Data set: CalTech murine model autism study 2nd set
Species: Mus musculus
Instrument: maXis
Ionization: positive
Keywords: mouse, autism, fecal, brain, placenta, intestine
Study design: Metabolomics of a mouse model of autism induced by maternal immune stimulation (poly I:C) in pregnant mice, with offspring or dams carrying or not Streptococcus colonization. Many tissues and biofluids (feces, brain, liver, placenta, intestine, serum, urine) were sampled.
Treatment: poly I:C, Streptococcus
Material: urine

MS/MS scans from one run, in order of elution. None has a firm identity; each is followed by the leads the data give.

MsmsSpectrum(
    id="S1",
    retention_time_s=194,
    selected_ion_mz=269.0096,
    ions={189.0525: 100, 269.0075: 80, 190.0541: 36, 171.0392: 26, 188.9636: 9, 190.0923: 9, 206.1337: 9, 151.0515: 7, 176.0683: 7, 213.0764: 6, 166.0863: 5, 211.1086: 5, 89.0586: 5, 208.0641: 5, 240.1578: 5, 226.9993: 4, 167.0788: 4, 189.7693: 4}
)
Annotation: Likely 3-(3-Hydroxyphenyl)propionic acid sulfate, O=C(O)CCc1cccc(OS(=O)(=O)O)c1 (C9H10O6S, [M+Na]+). Another ion of the same compound would help confirm this.
Peaks: 189.0525 C9H10NaO3+ loss of SO3; 226.9993 C7H8NaO5S+ loss of C2H2O; 269.0075 precursor

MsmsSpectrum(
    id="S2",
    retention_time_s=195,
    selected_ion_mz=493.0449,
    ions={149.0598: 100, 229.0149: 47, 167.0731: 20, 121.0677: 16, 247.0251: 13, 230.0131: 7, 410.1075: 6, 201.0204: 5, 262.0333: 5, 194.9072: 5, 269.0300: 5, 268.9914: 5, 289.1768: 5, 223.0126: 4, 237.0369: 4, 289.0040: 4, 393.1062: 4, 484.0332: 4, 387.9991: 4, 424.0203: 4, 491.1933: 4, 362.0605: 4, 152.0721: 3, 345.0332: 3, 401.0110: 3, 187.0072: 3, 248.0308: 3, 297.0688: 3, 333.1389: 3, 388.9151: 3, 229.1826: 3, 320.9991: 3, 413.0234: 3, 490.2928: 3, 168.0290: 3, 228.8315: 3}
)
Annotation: Tentative composition C18H21O12S2+.
Peaks: 121.0677 C5H13OS+; 149.0598 C9H9O2+; 167.0731 C6H15O3S+; 201.0204 C8H9O4S+; 237.0369 C15H9OS+

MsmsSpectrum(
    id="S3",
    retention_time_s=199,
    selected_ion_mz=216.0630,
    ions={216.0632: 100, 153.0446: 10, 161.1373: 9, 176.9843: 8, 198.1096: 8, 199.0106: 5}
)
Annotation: Tentative composition C10H11NNaO3+. Another ion of the same compound would help confirm this.

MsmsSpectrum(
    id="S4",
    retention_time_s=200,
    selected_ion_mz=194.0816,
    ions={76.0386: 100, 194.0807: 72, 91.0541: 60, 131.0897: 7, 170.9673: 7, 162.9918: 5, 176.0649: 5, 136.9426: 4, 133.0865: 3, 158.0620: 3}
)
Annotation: Tentatively Phenylacetylglycine, O=C(O)CNC(=O)Cc1ccccc1 (C10H11NO3, [M+H]+). This scan alone may not settle the call.
Peaks: 76.0386 C2H6NO2+; 91.0541 C7H7+; 194.0807 precursor
Chance of each structure for C10H11NO3 [M+H]+: Phenylacetylglycine, O=C(O)CNC(=O)Cc1ccccc1 0.66; other 0.34

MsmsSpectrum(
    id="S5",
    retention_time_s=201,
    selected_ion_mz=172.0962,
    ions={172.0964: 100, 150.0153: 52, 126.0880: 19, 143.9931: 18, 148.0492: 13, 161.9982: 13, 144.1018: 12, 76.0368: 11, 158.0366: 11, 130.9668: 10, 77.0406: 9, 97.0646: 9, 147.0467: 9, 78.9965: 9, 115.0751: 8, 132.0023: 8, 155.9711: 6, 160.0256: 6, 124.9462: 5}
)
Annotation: Tentative composition C8H14NO3+. This scan alone may not settle the call.

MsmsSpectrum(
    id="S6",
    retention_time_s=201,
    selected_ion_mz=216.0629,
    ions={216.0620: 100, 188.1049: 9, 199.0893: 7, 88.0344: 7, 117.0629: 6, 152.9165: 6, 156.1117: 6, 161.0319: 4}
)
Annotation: Composition C10H11NNaO3+; not identified further. Another ion of the same compound would help confirm this.

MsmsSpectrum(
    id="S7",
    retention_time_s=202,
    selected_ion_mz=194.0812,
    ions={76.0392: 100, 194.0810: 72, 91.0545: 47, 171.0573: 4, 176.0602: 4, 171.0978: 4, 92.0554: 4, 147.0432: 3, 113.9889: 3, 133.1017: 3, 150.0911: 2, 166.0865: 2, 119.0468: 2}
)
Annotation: Tentatively Phenylacetylglycine, O=C(O)CNC(=O)Cc1ccccc1 (C10H11NO3, [M+H]+). This scan alone may not settle the call.
Peaks: 76.0392 C2H6NO2+; 91.0545 C7H7+; 194.0810 precursor
Chance of each structure for C10H11NO3 [M+H]+: Phenylacetylglycine, O=C(O)CNC(=O)Cc1ccccc1 0.58; other 0.42

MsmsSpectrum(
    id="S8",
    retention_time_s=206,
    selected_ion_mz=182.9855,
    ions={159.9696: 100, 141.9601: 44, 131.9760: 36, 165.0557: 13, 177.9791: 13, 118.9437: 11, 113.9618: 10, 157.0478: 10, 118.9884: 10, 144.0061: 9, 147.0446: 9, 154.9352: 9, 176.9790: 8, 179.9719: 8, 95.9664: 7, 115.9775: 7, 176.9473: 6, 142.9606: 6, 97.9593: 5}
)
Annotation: Likely inorganic or metal-containing ion.

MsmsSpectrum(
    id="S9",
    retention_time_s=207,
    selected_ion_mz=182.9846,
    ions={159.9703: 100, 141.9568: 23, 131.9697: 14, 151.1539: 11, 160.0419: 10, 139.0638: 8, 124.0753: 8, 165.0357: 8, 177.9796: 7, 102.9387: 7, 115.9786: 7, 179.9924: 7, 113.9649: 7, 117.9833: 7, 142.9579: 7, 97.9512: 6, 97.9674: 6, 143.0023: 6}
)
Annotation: Likely inorganic or metal-containing ion.

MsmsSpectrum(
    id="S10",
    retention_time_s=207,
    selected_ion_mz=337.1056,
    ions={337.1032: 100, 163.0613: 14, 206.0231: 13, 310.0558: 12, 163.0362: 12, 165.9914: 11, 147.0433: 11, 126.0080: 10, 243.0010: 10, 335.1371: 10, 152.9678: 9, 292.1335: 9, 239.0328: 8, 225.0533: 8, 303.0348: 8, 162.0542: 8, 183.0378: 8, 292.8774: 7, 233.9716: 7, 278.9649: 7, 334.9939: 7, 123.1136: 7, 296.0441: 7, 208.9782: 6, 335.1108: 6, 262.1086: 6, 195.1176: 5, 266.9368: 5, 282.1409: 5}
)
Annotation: Composition C18H18NaO5+; not identified further. Another ion of the same compound would help confirm this.

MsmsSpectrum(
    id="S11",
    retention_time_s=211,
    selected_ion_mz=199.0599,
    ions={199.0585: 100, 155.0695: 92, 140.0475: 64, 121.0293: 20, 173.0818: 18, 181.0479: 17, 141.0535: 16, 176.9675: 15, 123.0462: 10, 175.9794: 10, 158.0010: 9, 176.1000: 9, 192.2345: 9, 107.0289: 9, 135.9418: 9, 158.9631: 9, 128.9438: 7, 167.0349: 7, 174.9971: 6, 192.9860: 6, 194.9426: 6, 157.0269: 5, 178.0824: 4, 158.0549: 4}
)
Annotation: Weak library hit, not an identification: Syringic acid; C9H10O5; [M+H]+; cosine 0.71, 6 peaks. Tentative formulas, best first: C9H11O5+ (33% of fragment height). If right, neutral C9H10O5, [M+H]+. If C9H11O5+: peaks explained: 167.0349 C8H7O4+, 155.0695 C8H11O3+, 121.0293 C7H5O2+. Neutral losses: CO2 to 155.0695.

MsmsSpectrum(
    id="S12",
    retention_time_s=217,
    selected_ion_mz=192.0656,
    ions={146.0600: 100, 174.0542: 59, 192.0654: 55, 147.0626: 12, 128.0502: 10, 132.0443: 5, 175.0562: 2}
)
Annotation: Tentatively (2-oxo-2,3-dihydro-1H-indol-3-yl)acetic acid, O=C(O)CC1C(O)=Nc2ccccc21 or a related isomer (C10H9NO3, [M+H]+).
Peaks: 128.0502 C9H6N+ loss of CH2O2 + H2O; 132.0443 C8H6NO+ loss of C2H4O2; 146.0600 C9H8NO+ loss of CH2O2; 174.0542 C10H8NO2+ loss of H2O; 192.0654 precursor
Chance of each structure for C10H9NO3 [M+H]+: (2-oxo-2,3-dihydro-1H-indol-3-yl)acetic acid, O=C(O)CC1C(O)=Nc2ccccc21 0.39; 4-hydroxy-1,2-dihydroquinoline-2-carboxylic acid, O=C(O)C1C=C(O)c2ccccc2N1 0.03; other 0.58

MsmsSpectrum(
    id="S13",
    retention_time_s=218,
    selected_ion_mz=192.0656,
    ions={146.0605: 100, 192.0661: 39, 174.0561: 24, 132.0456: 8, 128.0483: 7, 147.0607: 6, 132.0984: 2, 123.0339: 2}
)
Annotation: Tentatively (2-oxo-2,3-dihydro-1H-indol-3-yl)acetic acid, O=C(O)CC1C(O)=Nc2ccccc21 or a related isomer (C10H9NO3, [M+H]+).
Peaks: 132.0456 C8H6NO+ loss of C2H4O2; 146.0605 C9H8NO+ loss of CH2O2; 174.0561 C10H8NO2+ loss of H2O; 192.0661 precursor
Chance of each structure for C10H9NO3 [M+H]+: (2-oxo-2,3-dihydro-1H-indol-3-yl)acetic acid, O=C(O)CC1C(O)=Nc2ccccc21 0.39; 4-hydroxy-1,2-dihydroquinoline-2-carboxylic acid, O=C(O)C1C=C(O)c2ccccc2N1 0.03; other 0.58

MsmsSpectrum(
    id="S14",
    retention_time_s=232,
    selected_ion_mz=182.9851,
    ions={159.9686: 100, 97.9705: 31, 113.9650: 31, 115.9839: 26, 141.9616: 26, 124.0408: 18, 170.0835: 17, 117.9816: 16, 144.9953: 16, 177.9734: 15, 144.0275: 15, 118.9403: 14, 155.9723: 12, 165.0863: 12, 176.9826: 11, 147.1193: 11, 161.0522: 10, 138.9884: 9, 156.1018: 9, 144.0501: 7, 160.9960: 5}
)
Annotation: Likely inorganic or metal-containing ion. This scan alone may not settle the call.

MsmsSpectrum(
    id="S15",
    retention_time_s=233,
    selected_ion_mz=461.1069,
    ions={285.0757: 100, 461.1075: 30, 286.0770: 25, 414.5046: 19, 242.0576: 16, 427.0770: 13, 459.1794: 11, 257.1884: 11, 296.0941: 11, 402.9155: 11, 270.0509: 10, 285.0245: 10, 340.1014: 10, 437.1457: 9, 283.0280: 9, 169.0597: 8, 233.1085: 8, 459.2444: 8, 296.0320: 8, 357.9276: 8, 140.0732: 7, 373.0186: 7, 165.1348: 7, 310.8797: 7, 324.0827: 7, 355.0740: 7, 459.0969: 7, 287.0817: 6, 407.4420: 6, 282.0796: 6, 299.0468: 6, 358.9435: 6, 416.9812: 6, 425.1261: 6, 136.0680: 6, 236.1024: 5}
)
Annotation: C22H21O11+; most likely C22H20O11 as [M+H]+. No structure assigned. This scan alone may not settle the call.
Peaks: 242.0576 C14H10O4+•; 270.0509 C15H10O5+•; 283.0280 C8H11O11+; 285.0245 C11H9O9+; 285.0757 C16H13O5+; 373.0186 C17H9O10+ loss of C5H12O; 461.1075 precursor
